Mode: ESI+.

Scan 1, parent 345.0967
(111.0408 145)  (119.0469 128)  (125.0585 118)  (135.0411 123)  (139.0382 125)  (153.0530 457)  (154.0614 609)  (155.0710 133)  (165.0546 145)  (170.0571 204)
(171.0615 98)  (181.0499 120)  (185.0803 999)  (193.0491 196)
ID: Ion formula probably C18H17O7+. Observed at 129 s.

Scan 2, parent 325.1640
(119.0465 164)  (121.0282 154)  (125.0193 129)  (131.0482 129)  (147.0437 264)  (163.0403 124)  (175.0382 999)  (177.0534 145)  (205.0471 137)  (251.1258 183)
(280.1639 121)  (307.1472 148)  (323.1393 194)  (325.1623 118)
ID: Ion formula probably C17H25O6+. Observed at 162 s.

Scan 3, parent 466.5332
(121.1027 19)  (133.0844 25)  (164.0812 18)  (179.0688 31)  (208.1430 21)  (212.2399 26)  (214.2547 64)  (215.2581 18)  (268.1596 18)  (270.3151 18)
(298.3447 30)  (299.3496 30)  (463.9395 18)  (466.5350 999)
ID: Ion formula probably C32H68N+. Observed at 508 s.

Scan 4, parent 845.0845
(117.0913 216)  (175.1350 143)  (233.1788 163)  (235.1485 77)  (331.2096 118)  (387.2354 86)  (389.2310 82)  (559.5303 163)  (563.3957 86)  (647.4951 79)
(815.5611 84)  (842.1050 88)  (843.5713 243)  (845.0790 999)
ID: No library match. Formula: undetermined. Low-mass fragments fit 117.0913 C6H13O2+. Observed at 521 s.

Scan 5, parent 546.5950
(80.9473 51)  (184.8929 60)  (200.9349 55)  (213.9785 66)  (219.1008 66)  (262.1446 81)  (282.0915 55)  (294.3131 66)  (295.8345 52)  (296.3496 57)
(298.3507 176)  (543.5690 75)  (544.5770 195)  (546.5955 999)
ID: Ion formula C38H76N+; adduct and structure open. A better scan would help confirm this. Observed at 531 s.

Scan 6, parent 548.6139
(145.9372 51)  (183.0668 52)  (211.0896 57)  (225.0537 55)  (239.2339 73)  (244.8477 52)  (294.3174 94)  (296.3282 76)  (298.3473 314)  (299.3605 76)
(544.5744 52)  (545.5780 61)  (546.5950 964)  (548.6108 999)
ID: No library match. Tentative formulas, best first: C38H78N+ (32% of fragment height). Observed at 532 s.

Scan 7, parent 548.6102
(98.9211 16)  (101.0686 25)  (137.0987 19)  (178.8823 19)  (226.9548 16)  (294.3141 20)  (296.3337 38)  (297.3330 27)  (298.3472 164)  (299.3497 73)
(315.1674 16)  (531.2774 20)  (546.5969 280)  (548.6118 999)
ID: Ion formula probably C38H78N+. A better scan would help confirm this. Observed at 566 s.

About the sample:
Sample origin: Homo sapiens
Instrument: maXis
Sample: material: face skin swab; time: clinic visit; method: reverse phase C18, ESI positive, maXis Impact HD; treatment: immunosuppressant therapy after organ transplant; clinical group: transplant recipients, chronic illness; side: Left; extract: methanol 100%
Data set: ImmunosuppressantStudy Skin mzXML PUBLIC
